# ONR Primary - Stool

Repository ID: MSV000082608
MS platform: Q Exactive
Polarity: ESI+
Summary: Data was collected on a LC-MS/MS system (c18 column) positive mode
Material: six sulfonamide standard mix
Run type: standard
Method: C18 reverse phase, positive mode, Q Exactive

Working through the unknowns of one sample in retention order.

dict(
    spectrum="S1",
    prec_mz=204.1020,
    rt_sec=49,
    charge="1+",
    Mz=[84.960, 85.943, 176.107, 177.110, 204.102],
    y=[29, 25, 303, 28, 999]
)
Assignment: Likely formula C12H13NO2 ([M+H]+, ion C12H14NO2+). (p = 0.85).
Peak formulas, by exact mass: 176.107 C11H14NO+ | 204.102 C12H14NO2+ precursor

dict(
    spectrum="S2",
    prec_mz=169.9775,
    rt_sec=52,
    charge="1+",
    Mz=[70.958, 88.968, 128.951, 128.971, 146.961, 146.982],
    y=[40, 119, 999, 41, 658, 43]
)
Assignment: Likely inorganic or metal-containing ion. (p = 0.80)

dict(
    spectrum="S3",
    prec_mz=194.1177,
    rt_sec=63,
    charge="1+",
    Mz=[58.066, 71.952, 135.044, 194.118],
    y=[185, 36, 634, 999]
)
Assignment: Likely formula C11H16NO2 ([M]+, ion C11H16NO2+). (p = 0.88).
Ranked candidates for C11H16NO2 [M]+: (4-carboxyphenyl)methyl-trimethylazanium, C[N+](C)(C)Cc1ccc(C(=O)O)cc1 (0.50) | (3-carboxyphenyl)methyl-trimethylazanium, C[N+](C)(C)Cc1cccc(C(=O)O)c1 (0.06) | none of these (0.44)
Peak formulas, by exact mass: 58.066 C3H8N+ | 135.044 C8H7O2+ | 194.118 C11H16NO2+ precursor

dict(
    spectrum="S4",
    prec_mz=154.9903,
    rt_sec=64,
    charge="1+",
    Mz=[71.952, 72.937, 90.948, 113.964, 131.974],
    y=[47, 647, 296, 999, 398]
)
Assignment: Likely inorganic or metal-containing ion. (p = 0.80)

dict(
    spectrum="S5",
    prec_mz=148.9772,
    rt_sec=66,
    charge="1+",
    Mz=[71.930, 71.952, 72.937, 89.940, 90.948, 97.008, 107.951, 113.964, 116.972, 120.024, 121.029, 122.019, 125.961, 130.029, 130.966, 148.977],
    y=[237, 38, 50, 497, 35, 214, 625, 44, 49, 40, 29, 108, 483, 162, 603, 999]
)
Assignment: Likely inorganic or metal-containing ion. (p = 0.80)

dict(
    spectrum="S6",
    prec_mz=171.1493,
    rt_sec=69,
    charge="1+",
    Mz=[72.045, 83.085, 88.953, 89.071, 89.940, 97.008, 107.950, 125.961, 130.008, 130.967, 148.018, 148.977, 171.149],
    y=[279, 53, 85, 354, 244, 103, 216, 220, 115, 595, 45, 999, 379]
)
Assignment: Ion formula probably C9H19N2O+. Much of the strong signal is not assigned to this ion.

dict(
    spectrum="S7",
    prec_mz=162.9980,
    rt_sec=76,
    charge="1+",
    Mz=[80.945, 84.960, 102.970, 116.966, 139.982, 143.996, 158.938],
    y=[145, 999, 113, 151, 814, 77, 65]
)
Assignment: Likely inorganic or metal-containing ion. A better scan would help confirm this. (p = 0.78)

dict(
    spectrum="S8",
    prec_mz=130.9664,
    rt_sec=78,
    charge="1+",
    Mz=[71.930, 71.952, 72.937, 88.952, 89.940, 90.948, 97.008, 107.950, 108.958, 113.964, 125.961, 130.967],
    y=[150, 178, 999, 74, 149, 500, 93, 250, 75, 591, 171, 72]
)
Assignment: Likely inorganic or metal-containing ion. (p = 0.80)

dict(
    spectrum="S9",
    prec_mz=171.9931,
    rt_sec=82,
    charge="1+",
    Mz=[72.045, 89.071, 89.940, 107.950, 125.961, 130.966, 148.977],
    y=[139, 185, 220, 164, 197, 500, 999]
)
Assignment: Likely inorganic or metal-containing ion. (p = 0.80)

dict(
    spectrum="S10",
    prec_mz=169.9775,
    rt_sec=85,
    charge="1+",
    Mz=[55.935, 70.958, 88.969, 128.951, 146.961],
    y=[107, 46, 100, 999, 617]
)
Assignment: Likely inorganic or metal-containing ion. (p = 0.80)

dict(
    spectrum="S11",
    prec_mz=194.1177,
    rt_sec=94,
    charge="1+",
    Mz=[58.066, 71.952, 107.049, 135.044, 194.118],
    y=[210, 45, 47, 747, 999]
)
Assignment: Tentatively (4-carboxyphenyl)methyl-trimethylazanium, C[N+](C)(C)Cc1ccc(C(=O)O)cc1 or a related isomer (C11H16NO2, [M]+). (p = 0.52).
Ranked candidates for C11H16NO2 [M]+: (4-carboxyphenyl)methyl-trimethylazanium, C[N+](C)(C)Cc1ccc(C(=O)O)cc1 (0.50) | (3-carboxyphenyl)methyl-trimethylazanium, C[N+](C)(C)Cc1cccc(C(=O)O)c1 (0.06) | none of these (0.44)
Peak formulas, by exact mass: 58.066 C3H8N+ | 107.049 C7H7O+ | 135.044 C8H7O2+ | 194.118 C11H16NO2+ precursor

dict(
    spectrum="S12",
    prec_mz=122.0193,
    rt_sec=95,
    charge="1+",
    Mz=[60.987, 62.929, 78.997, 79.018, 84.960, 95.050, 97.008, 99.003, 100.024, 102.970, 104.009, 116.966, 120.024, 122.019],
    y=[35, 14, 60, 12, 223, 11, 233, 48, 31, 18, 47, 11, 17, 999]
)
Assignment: Mass differences fit H2O to 104.009. Formula: undetermined. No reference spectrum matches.

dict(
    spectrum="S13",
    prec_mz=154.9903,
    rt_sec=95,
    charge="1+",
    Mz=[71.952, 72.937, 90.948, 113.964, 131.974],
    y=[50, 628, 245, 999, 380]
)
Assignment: Likely inorganic or metal-containing ion. (p = 0.80)

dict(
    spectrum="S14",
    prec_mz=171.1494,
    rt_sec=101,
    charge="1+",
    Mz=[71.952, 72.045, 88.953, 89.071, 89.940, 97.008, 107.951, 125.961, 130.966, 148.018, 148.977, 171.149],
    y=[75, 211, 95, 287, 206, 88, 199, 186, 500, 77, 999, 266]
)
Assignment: Ion formula probably C9H19N2O+. Much of the strong signal is not assigned to this ion.

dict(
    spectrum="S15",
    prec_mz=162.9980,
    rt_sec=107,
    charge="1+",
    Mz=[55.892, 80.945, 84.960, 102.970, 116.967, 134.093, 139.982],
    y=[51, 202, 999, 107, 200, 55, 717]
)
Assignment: Likely inorganic or metal-containing ion. (p = 0.80)

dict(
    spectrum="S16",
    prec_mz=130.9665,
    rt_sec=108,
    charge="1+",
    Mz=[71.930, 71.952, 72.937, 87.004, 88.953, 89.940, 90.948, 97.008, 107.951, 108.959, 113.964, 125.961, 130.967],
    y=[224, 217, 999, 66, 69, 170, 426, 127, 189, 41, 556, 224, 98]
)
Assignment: Likely inorganic or metal-containing ion. (p = 0.80)

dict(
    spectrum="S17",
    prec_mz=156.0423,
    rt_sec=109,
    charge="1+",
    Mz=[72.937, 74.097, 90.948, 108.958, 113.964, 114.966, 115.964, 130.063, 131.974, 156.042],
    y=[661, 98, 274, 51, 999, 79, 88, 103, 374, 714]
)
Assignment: Ion formula probably C8H7NNaO+. Another ion of the same compound would help confirm this. Much of the strong signal is not assigned to this ion.

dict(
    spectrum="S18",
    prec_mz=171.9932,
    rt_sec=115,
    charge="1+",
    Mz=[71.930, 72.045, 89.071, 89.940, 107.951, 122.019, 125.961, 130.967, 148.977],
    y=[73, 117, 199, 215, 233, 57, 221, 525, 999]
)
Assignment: Likely inorganic or metal-containing ion. (p = 0.80)

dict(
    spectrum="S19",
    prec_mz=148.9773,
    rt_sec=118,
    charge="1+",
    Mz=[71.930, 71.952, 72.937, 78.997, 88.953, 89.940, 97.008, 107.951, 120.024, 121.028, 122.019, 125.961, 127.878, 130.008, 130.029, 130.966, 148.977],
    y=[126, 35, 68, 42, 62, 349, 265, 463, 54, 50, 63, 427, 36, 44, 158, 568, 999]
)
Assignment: Likely inorganic or metal-containing ion. (p = 0.80)

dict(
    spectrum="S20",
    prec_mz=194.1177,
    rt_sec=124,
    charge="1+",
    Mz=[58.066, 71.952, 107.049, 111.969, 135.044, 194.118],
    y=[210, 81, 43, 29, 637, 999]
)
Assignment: Tentatively (4-carboxyphenyl)methyl-trimethylazanium, C[N+](C)(C)Cc1ccc(C(=O)O)cc1 or a related isomer (C11H16NO2, [M]+). (p = 0.52).
Ranked candidates for C11H16NO2 [M]+: (4-carboxyphenyl)methyl-trimethylazanium, C[N+](C)(C)Cc1ccc(C(=O)O)cc1 (0.50) | (3-carboxyphenyl)methyl-trimethylazanium, C[N+](C)(C)Cc1cccc(C(=O)O)c1 (0.06) | none of these (0.44)
Peak formulas, by exact mass: 58.066 C3H8N+ | 107.049 C7H7O+ | 135.044 C8H7O2+ | 194.118 C11H16NO2+ precursor

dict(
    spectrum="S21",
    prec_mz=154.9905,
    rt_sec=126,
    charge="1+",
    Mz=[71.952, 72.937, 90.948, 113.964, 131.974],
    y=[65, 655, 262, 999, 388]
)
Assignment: Likely inorganic or metal-containing ion. (p = 0.80)

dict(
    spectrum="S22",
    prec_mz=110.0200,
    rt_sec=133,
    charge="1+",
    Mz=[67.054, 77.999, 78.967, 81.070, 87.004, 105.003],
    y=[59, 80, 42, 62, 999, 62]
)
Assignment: Likely magnesium adduct ion: MgC2H4N3O+. A better scan would help confirm this. (p = 0.90)
